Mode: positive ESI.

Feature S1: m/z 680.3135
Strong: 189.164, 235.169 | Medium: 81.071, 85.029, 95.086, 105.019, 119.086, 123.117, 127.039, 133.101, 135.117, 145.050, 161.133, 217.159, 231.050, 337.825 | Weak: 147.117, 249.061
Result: Formula candidates: C30H50NO16+ (score 0.83, explains 96%). Top candidate: [M+NH4]+ of C30H46O16. Under C30H50NO16+: peaks explained: 249.061 C9H13O8+, 235.169 C15H23O2+, 231.050 C9H11O7+, 217.159 C15H21O+, 189.164 C14H21+, 161.133 C12H17+, 147.117 C11H15+, 145.050 C6H9O4+, 135.117 C10H15+, 133.101 C10H13+, 127.039 C6H7O3+, 123.117 C9H15+, 119.086 C9H11+, 105.019 C3H5O4+, 95.086 C7H11+, 85.029 C4H5O2+, 81.071 C6H9+. It comes off at 5.2 min.

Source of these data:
Source: Goeppertia ornata
Instrument: Orbitrap Fusion
Run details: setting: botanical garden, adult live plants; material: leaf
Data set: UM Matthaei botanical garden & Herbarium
